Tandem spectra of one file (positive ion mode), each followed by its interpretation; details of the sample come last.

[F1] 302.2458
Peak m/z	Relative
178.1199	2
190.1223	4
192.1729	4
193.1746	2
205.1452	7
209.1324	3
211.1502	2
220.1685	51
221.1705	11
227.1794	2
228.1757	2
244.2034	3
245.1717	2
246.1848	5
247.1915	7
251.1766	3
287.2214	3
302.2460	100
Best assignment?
Ion formula probably C20H32NO+. A better scan would help confirm this. (p = 0.90). It comes off at 6.4 min.

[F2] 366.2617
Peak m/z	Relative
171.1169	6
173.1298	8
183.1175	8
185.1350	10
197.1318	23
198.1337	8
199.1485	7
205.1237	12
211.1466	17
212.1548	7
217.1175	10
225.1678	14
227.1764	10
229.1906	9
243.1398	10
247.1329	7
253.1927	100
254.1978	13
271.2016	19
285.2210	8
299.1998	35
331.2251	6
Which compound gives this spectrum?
Composition C21H36NO4+; not identified further. A better scan would help confirm this. It comes off at 6.4 min.

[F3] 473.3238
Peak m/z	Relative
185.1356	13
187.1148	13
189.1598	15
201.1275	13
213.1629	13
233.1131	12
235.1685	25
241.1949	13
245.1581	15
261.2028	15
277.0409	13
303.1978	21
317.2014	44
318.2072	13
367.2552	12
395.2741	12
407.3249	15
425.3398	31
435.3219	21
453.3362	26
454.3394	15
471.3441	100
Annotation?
Ion formula probably C29H45O5+. A better scan would help confirm this. Much of the strong signal is not assigned to this ion. It comes off at 6.7 min.

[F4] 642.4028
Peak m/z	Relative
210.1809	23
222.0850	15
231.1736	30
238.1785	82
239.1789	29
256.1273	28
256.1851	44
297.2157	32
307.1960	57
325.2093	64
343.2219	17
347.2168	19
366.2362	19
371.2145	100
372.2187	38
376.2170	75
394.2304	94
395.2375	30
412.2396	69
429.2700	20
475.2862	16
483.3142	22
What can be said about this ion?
[M+H]+ of C31H55N5O9; a weak lead is Stephensiolide D, CCCCCCCCCC(=O)NC1C(=O)NC(CO)C(=O)NC(CO)C(=O)NC(C(C)C)C(=O)NC(C(C)CC)C(=O)OC1C or something close to it. (p = 0.51). It comes off at 6.4 min.
Ranked candidates for C31H55N5O9 [M+H]+: Stephensiolide D, CCCCCCCCCC(=O)NC1C(=O)NC(CO)C(=O)NC(CO)C(=O)NC(C(C)C)C(=O)NC(C(C)CC)C(=O)OC1C: 35% | not listed: 65%

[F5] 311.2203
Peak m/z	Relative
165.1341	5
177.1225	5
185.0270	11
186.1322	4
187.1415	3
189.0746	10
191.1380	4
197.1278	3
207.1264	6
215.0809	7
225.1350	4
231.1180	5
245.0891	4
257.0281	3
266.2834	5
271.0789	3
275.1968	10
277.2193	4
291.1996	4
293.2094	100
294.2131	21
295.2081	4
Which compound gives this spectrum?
Neutral losses: H2O to 293.2094. Ion formula probably C18H31O4+. A better scan would help confirm this. It comes off at 6.3 min.

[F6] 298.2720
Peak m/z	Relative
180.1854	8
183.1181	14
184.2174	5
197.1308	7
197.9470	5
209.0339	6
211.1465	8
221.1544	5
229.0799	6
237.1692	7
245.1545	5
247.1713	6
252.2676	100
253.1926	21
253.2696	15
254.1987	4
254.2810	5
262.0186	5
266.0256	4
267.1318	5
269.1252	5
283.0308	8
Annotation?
Neutral losses: CH2O2 to 252.2676. Composition C18H36NO2+; not identified further. A better scan would help confirm this. (p = 0.95). It comes off at 6.2 min.

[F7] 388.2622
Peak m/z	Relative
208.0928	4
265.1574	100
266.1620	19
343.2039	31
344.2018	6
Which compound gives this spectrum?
Neutral losses: C2H7N to 343.2039. Ion formula probably C27H34NO+. (p = 0.79). It comes off at 5.9 min.

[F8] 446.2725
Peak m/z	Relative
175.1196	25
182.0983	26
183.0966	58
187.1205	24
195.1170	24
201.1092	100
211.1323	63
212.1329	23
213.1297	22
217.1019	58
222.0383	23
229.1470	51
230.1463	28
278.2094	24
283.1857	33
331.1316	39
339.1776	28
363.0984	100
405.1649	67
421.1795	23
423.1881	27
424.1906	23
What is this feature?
Ion formula probably C22H40NO8+. A better scan would help confirm this. Much of the strong signal is not assigned to this ion. It comes off at 6.3 min.

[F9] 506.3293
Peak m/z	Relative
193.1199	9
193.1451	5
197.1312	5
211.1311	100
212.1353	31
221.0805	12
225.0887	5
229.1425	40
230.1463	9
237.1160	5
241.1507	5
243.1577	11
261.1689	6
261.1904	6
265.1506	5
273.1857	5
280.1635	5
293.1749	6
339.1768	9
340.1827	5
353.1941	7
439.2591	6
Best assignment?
Ion formula probably C25H48NO9+. A better scan would help confirm this. It comes off at 6.2 min.

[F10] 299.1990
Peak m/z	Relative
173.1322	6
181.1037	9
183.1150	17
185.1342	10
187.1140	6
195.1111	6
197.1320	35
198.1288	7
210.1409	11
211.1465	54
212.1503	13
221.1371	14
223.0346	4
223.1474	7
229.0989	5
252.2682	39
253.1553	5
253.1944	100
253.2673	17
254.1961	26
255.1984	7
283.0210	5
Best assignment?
Neutral losses: CH2O2 to 253.1944. Composition C20H27O2+; not identified further. A better scan would help confirm this. It comes off at 6.2 min.

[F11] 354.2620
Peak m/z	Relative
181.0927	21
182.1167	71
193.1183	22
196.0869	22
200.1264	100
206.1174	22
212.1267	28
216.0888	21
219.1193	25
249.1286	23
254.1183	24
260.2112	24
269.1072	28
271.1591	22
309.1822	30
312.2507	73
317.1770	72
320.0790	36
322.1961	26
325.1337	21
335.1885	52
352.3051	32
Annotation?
Neutral losses: C2H2O to 312.2507. Composition C20H36NO4+; not identified further. A better scan would help confirm this. Much of the strong signal is not assigned to this ion. It comes off at 6.6 min.

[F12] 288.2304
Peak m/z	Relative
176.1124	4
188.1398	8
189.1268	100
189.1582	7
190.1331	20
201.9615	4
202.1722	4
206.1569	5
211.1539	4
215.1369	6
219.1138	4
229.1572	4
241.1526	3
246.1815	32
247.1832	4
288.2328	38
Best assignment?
Ion formula probably C19H30NO+. A better scan would help confirm this. (p = 0.73). It comes off at 6.7 min.

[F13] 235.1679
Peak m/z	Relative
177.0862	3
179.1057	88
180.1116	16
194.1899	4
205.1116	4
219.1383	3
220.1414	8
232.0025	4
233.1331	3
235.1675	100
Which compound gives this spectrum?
Neutral losses: C4H8 to 179.1057. Formula candidates: C15H23O2+ (score 0.18, explains 34%). It comes off at 6.6 min.

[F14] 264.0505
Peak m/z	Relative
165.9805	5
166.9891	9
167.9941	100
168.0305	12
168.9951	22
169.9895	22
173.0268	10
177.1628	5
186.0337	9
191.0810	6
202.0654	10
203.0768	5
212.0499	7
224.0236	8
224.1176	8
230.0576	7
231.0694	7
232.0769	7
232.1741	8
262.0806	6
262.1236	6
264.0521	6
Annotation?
Ion formula probably C13H14NOS2+. A better scan would help confirm this. (p = 0.73). It comes off at 6.0 min.
Ranked candidates for C13H13NOS2 [M+H]+: 2-(1,3-benzothiazol-2-ylsulfanyl)cyclohexan-1-one, O=C1CCCCC1Sc1nc2ccccc2s1: 29% | not listed: 71%

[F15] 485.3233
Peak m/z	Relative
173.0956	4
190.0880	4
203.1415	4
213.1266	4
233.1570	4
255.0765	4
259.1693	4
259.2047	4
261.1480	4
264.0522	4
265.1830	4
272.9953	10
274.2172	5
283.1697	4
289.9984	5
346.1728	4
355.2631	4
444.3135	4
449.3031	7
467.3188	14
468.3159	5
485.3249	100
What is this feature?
Neutral losses: 2 H2O to 449.3031. Ion formula probably C30H45O5+. A better scan would help confirm this. It comes off at 6.0 min.

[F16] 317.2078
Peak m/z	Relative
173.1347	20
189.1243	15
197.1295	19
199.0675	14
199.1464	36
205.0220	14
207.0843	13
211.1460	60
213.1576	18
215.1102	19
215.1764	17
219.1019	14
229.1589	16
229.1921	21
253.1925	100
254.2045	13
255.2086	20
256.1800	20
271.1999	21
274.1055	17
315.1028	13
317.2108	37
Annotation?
Neutral losses: CH2O2 + H2O to 253.1925. Ion formula probably C18H30NaO3+. A better scan would help confirm this. (p = 0.81). It comes off at 6.2 min.

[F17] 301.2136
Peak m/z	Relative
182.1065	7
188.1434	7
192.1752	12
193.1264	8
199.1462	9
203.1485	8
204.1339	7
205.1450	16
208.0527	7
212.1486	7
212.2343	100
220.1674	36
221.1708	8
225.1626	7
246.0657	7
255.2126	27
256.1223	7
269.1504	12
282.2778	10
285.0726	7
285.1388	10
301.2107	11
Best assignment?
Ion formula probably C18H30NaO2+. A better scan would help confirm this. Much of the strong signal is not assigned to this ion. It comes off at 6.6 min.

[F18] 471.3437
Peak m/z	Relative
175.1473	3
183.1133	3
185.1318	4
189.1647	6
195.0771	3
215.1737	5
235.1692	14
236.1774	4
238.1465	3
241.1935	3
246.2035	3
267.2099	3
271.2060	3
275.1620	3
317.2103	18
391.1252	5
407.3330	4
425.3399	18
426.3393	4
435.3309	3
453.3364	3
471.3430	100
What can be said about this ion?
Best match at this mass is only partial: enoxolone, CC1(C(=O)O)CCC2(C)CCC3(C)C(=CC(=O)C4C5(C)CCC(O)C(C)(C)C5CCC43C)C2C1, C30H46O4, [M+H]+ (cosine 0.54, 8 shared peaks). It comes off at 6.7 min.

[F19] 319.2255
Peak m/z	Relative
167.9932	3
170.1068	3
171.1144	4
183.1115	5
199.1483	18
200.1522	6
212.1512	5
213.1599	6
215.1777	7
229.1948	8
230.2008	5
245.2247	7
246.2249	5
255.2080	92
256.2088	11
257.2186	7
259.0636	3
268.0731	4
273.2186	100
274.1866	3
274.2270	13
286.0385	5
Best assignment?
Composition C20H31O3+; not identified further. A better scan would help confirm this. It comes off at 5.9 min.

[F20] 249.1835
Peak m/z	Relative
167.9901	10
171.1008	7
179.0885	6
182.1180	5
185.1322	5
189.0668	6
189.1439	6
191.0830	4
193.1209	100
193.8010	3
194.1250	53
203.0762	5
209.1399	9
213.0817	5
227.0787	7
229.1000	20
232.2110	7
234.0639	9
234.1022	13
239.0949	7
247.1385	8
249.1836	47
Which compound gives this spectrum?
Neutral losses: C4H8 to 193.1209. Composition C16H25O2+; not identified further. A better scan would help confirm this. It comes off at 6.6 min.

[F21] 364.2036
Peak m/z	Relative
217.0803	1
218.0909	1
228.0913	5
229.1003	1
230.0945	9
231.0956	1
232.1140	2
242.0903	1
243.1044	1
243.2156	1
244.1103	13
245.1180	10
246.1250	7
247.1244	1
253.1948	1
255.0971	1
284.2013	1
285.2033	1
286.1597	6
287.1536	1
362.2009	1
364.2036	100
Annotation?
Ion formula probably C27H26N+. A better scan would help confirm this. It comes off at 6.3 min.

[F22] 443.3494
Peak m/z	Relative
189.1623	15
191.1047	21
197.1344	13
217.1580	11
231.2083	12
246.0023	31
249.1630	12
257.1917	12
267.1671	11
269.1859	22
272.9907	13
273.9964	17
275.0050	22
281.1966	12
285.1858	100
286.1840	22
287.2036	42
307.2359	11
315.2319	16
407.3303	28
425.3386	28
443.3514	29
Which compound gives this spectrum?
Neutral losses: H2O to 425.3386. Composition C29H47O3+; not identified further. A better scan would help confirm this. Much of the strong signal is not assigned to this ion. It comes off at 6.1 min.

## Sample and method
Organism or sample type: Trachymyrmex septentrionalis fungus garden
MS platform: maXis
Run details: method: C18 reversed phase, ESI, maXis Q-TOF; material: fungus garden; extract: dichloromethane/methanol
Data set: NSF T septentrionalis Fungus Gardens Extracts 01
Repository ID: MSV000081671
